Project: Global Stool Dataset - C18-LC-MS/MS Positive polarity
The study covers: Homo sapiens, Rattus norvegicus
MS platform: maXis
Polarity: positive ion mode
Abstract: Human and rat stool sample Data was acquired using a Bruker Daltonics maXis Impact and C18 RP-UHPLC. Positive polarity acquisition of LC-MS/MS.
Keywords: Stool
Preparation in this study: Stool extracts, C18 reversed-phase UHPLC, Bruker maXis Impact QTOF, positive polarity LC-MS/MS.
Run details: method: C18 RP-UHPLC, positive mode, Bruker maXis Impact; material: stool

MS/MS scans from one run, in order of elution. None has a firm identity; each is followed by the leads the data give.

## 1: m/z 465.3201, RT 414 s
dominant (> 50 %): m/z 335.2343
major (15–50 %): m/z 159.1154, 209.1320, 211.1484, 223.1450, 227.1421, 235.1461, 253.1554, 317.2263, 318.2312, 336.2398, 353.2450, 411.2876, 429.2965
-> Likely CC(CCC(=O)OCCCO)C1CCC2C3C(=O)CC4CC(O)CCC4(C)C3CC(O)C12C or a close isomer (C27H44O6, [M+H]+). Likely class: Steroids and steroid derivatives.
Peaks: 159.1154 C12H15+; 209.1320 C16H17+; 211.1484 C16H19+; 223.1450 C17H19+; 227.1421 C16H19O+; 235.1461 C18H19+; 253.1554 C18H21O+; 317.2263 C24H29+ loss of C3H16O6; 335.2343 C24H31O+ loss of C3H14O5; 353.2450 C24H33O2+ loss of C3H12O4; 411.2876 C27H39O3+ loss of 3 H2O; 429.2965 C27H41O4+ loss of 2 H2O
Possible structures for C27H44O6 [M+H]+ (probability): 0.47 CC(CCC(=O)OCCCO)C1CCC2C3C(=O)CC4CC(O)CCC4(C)C3CC(O)C12C; 0.04 CC(O)COC(=O)CCC(C)C1CCC2C3C(=O)CC4CC(O)CCC4(C)C3CC(O)C12C (in silico); 0.49 none of these

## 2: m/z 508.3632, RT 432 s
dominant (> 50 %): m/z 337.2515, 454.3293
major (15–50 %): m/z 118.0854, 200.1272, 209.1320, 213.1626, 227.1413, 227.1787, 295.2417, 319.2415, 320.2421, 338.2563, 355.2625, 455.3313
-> The ion is C29H50NO6+. Likely class: Steroids and steroid derivatives.
Peaks: 118.0854 C5H12NO2+; 200.1272 C10H18NO3+; 209.1320 C16H17+; 213.1626 C16H21+; 227.1413 C16H19O+; 227.1787 C17H23+; 454.3293 C29H44NO3+ loss of 3 H2O

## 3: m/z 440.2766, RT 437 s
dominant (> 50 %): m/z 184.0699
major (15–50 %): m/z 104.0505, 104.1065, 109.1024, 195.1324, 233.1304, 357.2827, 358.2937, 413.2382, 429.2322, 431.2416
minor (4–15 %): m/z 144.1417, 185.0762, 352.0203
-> Ion formula probably C20H43NO7P+.
